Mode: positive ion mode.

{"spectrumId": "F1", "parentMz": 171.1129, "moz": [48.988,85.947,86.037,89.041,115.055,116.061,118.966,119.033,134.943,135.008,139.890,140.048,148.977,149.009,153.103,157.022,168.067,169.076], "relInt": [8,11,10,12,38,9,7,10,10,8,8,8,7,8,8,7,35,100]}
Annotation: The ion is C8H15N2O2+. May be an in-source fragment. Some main peaks are unassigned, so the spectrum may be mixed. RT 2.6 min.

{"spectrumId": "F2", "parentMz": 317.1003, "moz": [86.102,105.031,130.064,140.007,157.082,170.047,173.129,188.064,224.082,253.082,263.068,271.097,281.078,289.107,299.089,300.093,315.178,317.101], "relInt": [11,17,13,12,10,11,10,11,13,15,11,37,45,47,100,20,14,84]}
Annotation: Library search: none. Formula: undetermined. Mass differences fit H2O to 299.089, CO to 289.107, 2 H2O to 281.078, CH2O2 to 271.097. RT 2.3 min.

{"spectrumId": "F3", "parentMz": 455.2122, "moz": [67.031,86.100,129.068,167.080,169.133,181.096,189.087,195.077,196.079,196.113,209.090,213.087,215.139,216.142,217.149,241.077,292.127,338.132], "relInt": [2,4,5,6,10,5,3,11,3,3,3,9,100,15,3,4,4,3], "annotation": ["","","","","C9H17N2O+","C9H13N2O2+","","C9H11N2O3+","","","","C9H13N2O4+","C10H19N2O3+","","","","",""]}
Annotation: C20H31N4O8+; most likely C20H30N4O8 as [M+H]+. No structure assigned. RT 2.6 min.
Candidates for C20H30N4O8 [M+H]+, with the chance of each: CC(C)C(NC(=O)C1CCCN1C(=O)C(CCC(=O)O)NC(=O)C1CCC(=O)N1)C(=O)O (in silico): 0.16; something else: 0.84

{"spectrumId": "F4", "parentMz": 427.2168, "moz": [98.097,112.115,130.051,133.062,141.138,147.078,155.118,169.135,183.117,183.149,197.128,211.144,215.139,216.144,229.154,244.130,312.195,330.202], "relInt": [22,23,18,20,22,24,18,58,20,100,65,40,82,37,20,48,18,21], "annotation": ["C6H12N+","","C5H8NO3+","C4H9N2O3+","C8H17N2+","C5H11N2O3+","C8H15N2O+","C9H17N2O+","C14H15+","C10H19N2O+","C10H17N2O2+","C11H19N2O2+","C10H19N2O3+","","C11H21N2O3+ loss of C8H10N2O4","C10H18N3O4+ loss of C9H13NO3","","C15H28N3O5+ loss of C4H3NO2"]}
Annotation: Best ion formula, uncertain: C19H31N4O7+. A better scan would help confirm this. RT 2.7 min.

{"spectrumId": "F5", "parentMz": 314.2060, "moz": [83.981,84.048,97.066,97.992,98.099,105.035,112.112,118.088,149.058,154.159,155.118,169.131,201.124,224.082,252.042,253.083,289.102,299.091], "relInt": [14,15,24,13,29,35,47,12,27,23,100,27,59,17,12,15,27,18], "annotation": ["","","C6H9O+","","","C7H5O+","C7H14N+","C5H12NO2+ loss of C10H16N2O2","","C10H20N+ loss of C5H8N2O4","C8H15N2O+ loss of C7H13NO3","","C9H17N2O3+ loss of C6H11NO","","","","",""]}
Annotation: Best ion formula, uncertain: C15H28N3O4+. A better scan would help confirm this. RT 3.1 min.

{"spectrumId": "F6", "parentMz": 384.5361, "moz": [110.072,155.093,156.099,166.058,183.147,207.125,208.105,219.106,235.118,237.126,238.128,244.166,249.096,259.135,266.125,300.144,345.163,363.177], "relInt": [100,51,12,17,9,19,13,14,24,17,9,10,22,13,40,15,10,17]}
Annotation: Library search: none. Formula: undetermined. RT 2.9 min.

{"spectrumId": "F7", "parentMz": 575.2793, "moz": [110.073,185.093,203.101,216.097,217.126,226.120,229.154,230.151,235.115,266.124,268.126,312.189,314.167,331.160,363.172,376.193,428.212,514.286], "relInt": [30,27,34,38,52,34,100,26,35,58,34,35,45,55,48,34,69,33], "annotation": ["C5H8N3+","C8H13N2O3+","","","","C10H16N3O3+","C11H21N2O3+","C10H20N3O3+","","","C7H18N5O6+","","","","","C24H26NO3+ loss of C3H13N5O5","",""]}
Annotation: [M+H]+ of C27H38N6O8; a weak lead is NC(=O)CCC(NC(=O)C1CCCN1C(=O)C1CCCN1C(=O)C(N)Cc1ccccc1)C(=O)NC(CO)C(=O)O or something close to it. Class: Polypeptides. A better scan would help confirm this. RT 2.8 min.
Candidates for C27H38N6O8 [M+H]+, with the chance of each: NC(=O)CCC(NC(=O)C1CCCN1C(=O)C1CCCN1C(=O)C(N)Cc1ccccc1)C(=O)NC(CO)C(=O)O: 0.51; something else: 0.49

{"spectrumId": "F8", "parentMz": 288.1911, "moz": [86.098,94.063,98.063,110.072,111.068,118.086,120.082,121.834,129.103,139.108,157.095,172.112,175.107,176.118,185.095,217.134,229.115,259.090], "relInt": [100,12,20,9,9,70,18,11,64,10,16,10,12,10,11,11,10,11], "annotation": ["C5H12N+","","","C5H8N3+ loss of C8H18O4","","C5H12NO2+ loss of C8H14N2O2","C8H10N+ loss of C5H16N2O4","","C6H13N2O+ loss of C7H13NO3","","","C12H14N+ loss of CH12N2O4","C7H15N2O3+ loss of C6H11NO","C10H14N3+ loss of C3H12O4","C8H13N2O3+ loss of C5H13NO","C13H17N2O+ loss of H9NO3","",""]}
Annotation: C13H26N3O4+; most likely C13H25N3O4 as [M+H]+. No structure assigned. RT 2.5 min.
Candidates for C13H25N3O4 [M+H]+, with the chance of each: Leu-Gly-Val, CC(C)CC(N)C(=O)NCC(=O)NC(C(=O)O)C(C)C: 0.18; Gly-Leu-Val, CC(C)CC(NC(=O)CN)C(=O)NC(C(=O)O)C(C)C: 0.07; Gly-Ile-Val, CCC(C)C(NC(=O)CN)C(=O)NC(C(=O)O)C(C)C: 0.07; Ile-Gly-Val, CCC(C)C(N)C(=O)NCC(=O)NC(C(=O)O)C(C)C: 0.05; something else: 0.63

{"spectrumId": "F9", "parentMz": 449.2052, "moz": [98.060,104.054,112.075,116.071,130.087,139.087,141.068,157.100,159.079,175.108,183.147,185.092,196.107,199.110,203.101,205.101,247.109,350.128], "relInt": [15,41,17,46,79,19,21,22,17,30,17,100,22,15,42,16,32,14], "annotation": ["C5H8NO+","C4H10NS+","C6H10NO+","C5H10NO2+","C6H12NO2+","C7H11N2O+","C6H9N2O2+","","","C7H15N2O3+","","C8H13N2O3+","C9H14N3O2+","C9H15N2O3+","C8H15N2O4+","","C10H19N2O3S+","C14H24NO7S+ loss of C4H9N3"]}
Annotation: [M+H]+ of C18H32N4O7S; a weak lead is CSCCC(NC(=O)C(NC(=O)C(N)C(C)O)C(C)O)C(=O)N1CCCC1C(=O)O or something close to it. Class: Carboxylic acids and derivatives. RT 1.9 min.
Candidates for C18H32N4O7S [M+H]+, with the chance of each: CSCCC(NC(=O)C(NC(=O)C(N)C(C)O)C(C)O)C(=O)N1CCCC1C(=O)O: 0.55; something else: 0.45

{"spectrumId": "F10", "parentMz": 243.1338, "moz": [83.951,84.046,84.964,85.047,86.098,87.093,95.014,98.073,110.077,110.978,113.067,120.081,132.103,133.105,153.111,176.025,201.100,219.022], "relInt": [12,100,14,22,21,13,11,12,12,15,19,14,36,18,12,11,12,11], "annotation": ["","C4H6NO+ loss of C7H13NO3","","","C5H12N+ loss of C6H7NO4","C4H11N2+ loss of C7H8O4","C5H3O2+ loss of C6H16N2O2","","","","","C8H10N+ loss of C3H9NO4","C6H14NO2+ loss of C5H5NO2","","","","",""]}
Annotation: Best ion formula, uncertain: C11H19N2O4+. Class: Carboxylic acids and derivatives. RT 3.2 min.
Candidates for C11H18N2O4 [M+H]+, with the chance of each: Pyroglutamylleucine, CC(C)CC(NC(=O)C1CCC(=O)N1)C(=O)O: 0.19; something else: 0.81

{"spectrumId": "F11", "parentMz": 429.2671, "moz": [86.098,98.097,155.118,169.134,183.109,183.150,197.127,203.103,211.144,215.140,233.149,238.145,243.130,252.092,264.132,284.100,330.212,372.189], "relInt": [19,23,60,42,21,47,100,21,41,69,22,18,43,20,32,26,25,25], "annotation": ["C5H12N+","C6H12N+","C8H15N2O+","C9H17N2O+","C4H15N4O4+","C10H19N2O+","","C8H15N2O4+","C11H19N2O2+","C10H19N2O3+","C10H21N2O4+ loss of C10H16N2O2","C13H20NO3+ loss of C7H17N3O3","C6H19N4O6+ loss of C14H18","","","","",""]}
Annotation: Best ion formula, uncertain: C20H37N4O6+. The call may need more than this one scan. RT 2.2 min.

{"spectrumId": "F12", "parentMz": 328.2222, "moz": [56.921,80.898,86.098,87.103,101.080,102.953,116.072,117.074,184.150,185.165,186.168,213.156,229.154,235.064,273.075,285.061,285.096,303.067], "relInt": [2,2,41,2,2,3,100,7,3,67,12,8,8,3,4,3,2,3], "annotation": ["","","C5H12N+","","","","C5H10NO2+","","","C10H21N2O+ loss of C6H9NO3","","","C11H21N2O3+ loss of C5H9NO","","","","",""]}
Annotation: C16H30N3O4+; most likely C16H29N3O4 as [M+H]+. No structure assigned. Class: Carboxylic acids and derivatives. A better scan would help confirm this. RT 2.2 min.
Candidates for C16H29N3O4 [M+H]+, with the chance of each: Val-Leu-Pro, CC(C)CC(NC(=O)C(N)C(C)C)C(=O)N1CCCC1C(=O)O: 0.23; Val-Ile-Pro, CCC(C)C(NC(=O)C(N)C(C)C)C(=O)N1CCCC1C(=O)O: 0.09; something else: 0.68

{"spectrumId": "F13", "parentMz": 411.2589, "moz": [107.054,110.075,116.071,144.095,145.060,171.150,195.074,197.124,199.144,213.124,214.125,224.990,225.014,275.086,288.105,296.222,317.130,364.373], "relInt": [5,3,21,3,4,14,4,5,4,100,10,3,4,4,5,4,3,3], "annotation": ["","","C5H10NO2+","","","C9H19N2O+","C4H11N4O5+","C5H17N4O4+","C10H19N2O2+","C10H17N2O3+ loss of C10H18N2O2","","","","","","","",""]}
Annotation: Likely CC(C)C(N)C(=O)NC(C(=O)N1CCCC1C(=O)N1CCCC1C(=O)O)C(C)C or a close isomer (C20H34N4O5, [M+H]+). RT 2.4 min.
Candidates for C20H34N4O5 [M+H]+, with the chance of each: CC(C)C(N)C(=O)NC(C(=O)N1CCCC1C(=O)N1CCCC1C(=O)O)C(C)C: 0.72; something else: 0.28

{"spectrumId": "F14", "parentMz": 477.1942, "moz": [110.071,138.052,235.068,236.075,237.120,238.123,251.083,252.086,263.061,281.074,282.077,360.110,364.231,377.131,378.127,379.127,431.189,477.195], "relInt": [6,9,27,8,69,13,8,5,32,31,6,7,5,6,83,14,9,100], "annotation": ["C5H8N3+","","","","","","","","","","","","","C16H22N2NaO7+ loss of C4H8N2O","","","C19H28N4NaO6+ loss of CH2O2","C20H30N4NaO8+ precursor"]}
Annotation: C20H30N4NaO8+; most likely C20H30N4O8 as [M+Na]+. No structure assigned. RT 2.6 min.
Candidates for C20H30N4O8 [M+Na]+, with the chance of each: CC(C)C(NC(=O)C1CCCN1C(=O)C(CCC(=O)O)NC(=O)C1CCC(=O)N1)C(=O)O (in silico): 0.21; something else: 0.79

{"spectrumId": "F15", "parentMz": 229.1003, "moz": [84.044,98.060,125.072,126.076,127.076,153.066,153.103,181.097,182.103], "relInt": [2,5,56,4,2,4,13,100,8], "annotation": ["","C5H8NO+ loss of C5H9NOS","C6H9N2O+ loss of C4H8OS","","","","C8H13N2O+ loss of C2H4OS","C9H13N2O2+ loss of CH4S",""]}
Annotation: [M+H]+ of C10H16N2O2S; a weak lead is cyclo(methionylpropyl), CSCCC1NC(=O)C2CCCN2C1=O or something close to it. RT 2.6 min.
Candidates for C10H16N2O2S [M+H]+, with the chance of each: cyclo(methionylpropyl), CSCCC1NC(=O)C2CCCN2C1=O: 0.58; something else: 0.42

{"spectrumId": "F16", "parentMz": 507.2411, "moz": [67.007,116.072,132.097,152.036,169.135,197.134,233.131,244.165,265.037,265.115,266.118,269.093,287.095,362.062,371.971,407.223,414.842,446.262], "relInt": [7,7,8,10,7,9,7,8,7,100,21,7,11,7,7,8,8,8], "annotation": ["","C5H10NO2+","","C7H6NO3+","C9H17N2O+","C15H17+","","","","","","","C8H16N4NaO6+","","","C21H31N2O6+ loss of CH5N2NaO2","",""]}
Annotation: Best ion formula, uncertain: C22H36N4NaO8+. Another ion of the same compound would help confirm this. RT 3.2 min.

{"spectrumId": "F17", "parentMz": 328.2217, "moz": [86.098,103.076,108.095,116.071,126.054,132.100,140.983,155.085,164.041,172.047,183.078,183.148,185.165,191.126,222.122,226.122,286.003,313.090], "relInt": [23,13,10,100,12,11,10,12,13,10,10,22,33,11,11,10,11,11], "annotation": ["C5H12N+","C5H11O2+","","C5H10NO2+","C6H8NO2+","","","C12H11+ loss of C4H19N3O4","","","C8H11N2O3+ loss of C8H19NO","C10H19N2O+ loss of C6H11NO3","C10H21N2O+ loss of C6H9NO3","","","","",""]}
Annotation: Best ion formula, uncertain: C16H30N3O4+. RT 2.7 min.
Candidates for C16H29N3O4 [M+H]+, with the chance of each: Ile-Val-Pro, CCC(C)C(N)C(=O)NC(C(=O)N1CCCC1C(=O)O)C(C)C: 0.18; Leu-Val-Pro, CC(C)CC(N)C(=O)NC(C(=O)N1CCCC1C(=O)O)C(C)C: 0.12; Val-Leu-Pro, CC(C)CC(NC(=O)C(N)C(C)C)C(=O)N1CCCC1C(=O)O: 0.10; Val-Ile-Pro, CCC(C)C(NC(=O)C(N)C(C)C)C(=O)N1CCCC1C(=O)O: 0.07; something else: 0.53

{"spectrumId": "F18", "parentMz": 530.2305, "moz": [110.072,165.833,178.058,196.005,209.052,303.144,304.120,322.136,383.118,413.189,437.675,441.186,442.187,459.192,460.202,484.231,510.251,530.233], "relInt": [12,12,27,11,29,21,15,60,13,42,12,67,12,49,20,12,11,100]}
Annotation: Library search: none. Formula: undetermined. Mass differences fit CH2O2 to 484.231. RT 2.4 min.

{"spectrumId": "F19", "parentMz": 222.1714, "moz": [52.932,109.060,118.037,121.078,122.085,123.088,130.065,135.046,135.090,139.089,147.105,161.106,163.123,164.129,177.042,179.050,179.068,222.172], "relInt": [6,6,8,25,23,5,6,6,5,15,6,6,100,18,7,6,6,13], "annotation": ["","","","C7H9N2+ loss of C4H11N3","","","","","C8H11N2+ loss of C3H9N3","","","","C10H15N2+ loss of CH5N3","","","","","C11H20N5+ precursor"]}
Annotation: C11H20N5+; most likely C11H19N5 as [M+H]+. No structure assigned. A better scan would help confirm this. RT 1.9 min.

{"spectrumId": "F20", "parentMz": 429.2692, "moz": [110.072,116.080,155.093,176.125,181.101,183.150,194.105,199.103,211.143,217.117,229.152,251.102,260.083,316.183,317.189,349.171,380.165,415.165], "relInt": [57,16,21,17,15,100,19,19,71,34,21,17,17,17,24,17,16,19], "annotation": ["C5H8N3+","","C6H11N4O+","","C14H13+","C10H19N2O+","C7H16NO5+","C4H15N4O5+","","C9H17N2O4+","","C7H15N4O6+ loss of C13H22","","","C18H25N2O3+ loss of C2H12N2O3","","",""]}
Annotation: Best ion formula, uncertain: C20H37N4O6+. A better scan would help confirm this. RT 3.4 min.

{"spectrumId": "F21", "parentMz": 578.2829, "moz": [120.050,120.081,175.106,185.092,203.104,229.155,245.096,245.128,259.072,267.134,268.128,312.189,332.126,350.138,358.178,376.187,428.211,514.287], "relInt": [21,23,18,29,25,100,18,16,25,25,20,32,25,25,22,53,21,29], "annotation": ["C4H10NOS+","C8H10N+","","","C8H15N2O4+","C11H21N2O3+","","","","","","","","","","","",""]}
Annotation: C24H44N5O9S+; most likely C24H43N5O9S as [M+H]+. No structure assigned. RT 2.6 min.

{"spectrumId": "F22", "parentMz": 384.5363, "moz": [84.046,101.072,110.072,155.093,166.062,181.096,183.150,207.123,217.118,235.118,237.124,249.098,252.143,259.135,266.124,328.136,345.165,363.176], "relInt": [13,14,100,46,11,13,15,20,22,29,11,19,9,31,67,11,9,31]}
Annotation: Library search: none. Formula: undetermined. By mass alone: 101.072 C4H9N2O+, 84.046 C4H6NO+. RT 3.4 min.

{"spectrumId": "F23", "parentMz": 575.2810, "moz": [120.080,126.059,130.085,214.051,217.133,218.136,226.117,229.153,245.126,314.121,331.159,332.124,341.147,350.131,351.153,376.187,428.212,572.035], "relInt": [21,16,16,12,44,13,19,100,21,12,45,17,16,20,13,24,36,14], "annotation": ["C8H10N+","","","C12H8NO3+","C13H17N2O+","","","","C9H17N4O4+","","","","","C11H20N5O8+","","","",""]}
Annotation: [M+H]+ of C27H38N6O8; a weak lead is NC(=O)CCC(NC(=O)C1CCCN1C(=O)C1CCCN1C(=O)C(N)Cc1ccccc1)C(=O)NC(CO)C(=O)O or something close to it. Class: Polypeptides. A better scan would help confirm this. RT 2.1 min.
Candidates for C27H38N6O8 [M+H]+, with the chance of each: NC(=O)CCC(NC(=O)C1CCCN1C(=O)C1CCCN1C(=O)C(N)Cc1ccccc1)C(=O)NC(CO)C(=O)O: 0.52; something else: 0.48

{"spectrumId": "F24", "parentMz": 229.1004, "moz": [80.053,81.962,82.066,86.063,114.056,120.078,125.033,125.072,136.112,138.095,151.135,153.102,154.107,168.039,177.140,181.097,182.100,183.910], "relInt": [5,4,6,5,7,4,4,84,4,4,4,18,7,5,4,100,10,4], "annotation": ["","","C5H8N+ loss of C5H9NO2S","","C5H8NO2+ loss of C5H9NS","","C5H5N2O2+ loss of C5H12S","C6H9N2O+ loss of C4H8OS","C9H14N+ loss of CH3NO2S","","","C8H13N2O+ loss of C2H4OS","","","","C9H13N2O2+ loss of CH4S","",""]}
Annotation: C10H17N2O2S+; most likely C10H16N2O2S as [M+H]+. No structure assigned. RT 2.1 min.
Candidates for C10H16N2O2S [M+H]+, with the chance of each: cyclo(methionylpropyl), CSCCC1NC(=O)C2CCCN2C1=O: 0.52; something else: 0.48

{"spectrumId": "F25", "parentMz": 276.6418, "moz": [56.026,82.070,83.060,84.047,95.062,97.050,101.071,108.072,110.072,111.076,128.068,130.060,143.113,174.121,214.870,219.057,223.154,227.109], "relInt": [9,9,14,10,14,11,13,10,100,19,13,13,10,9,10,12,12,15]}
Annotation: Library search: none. Formula: undetermined. RT 1.8 min.

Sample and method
Acquired on: maxis
Preparation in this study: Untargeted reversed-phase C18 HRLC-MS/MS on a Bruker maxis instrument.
This injection: medium: CA-MHB; run type: medium control
Study: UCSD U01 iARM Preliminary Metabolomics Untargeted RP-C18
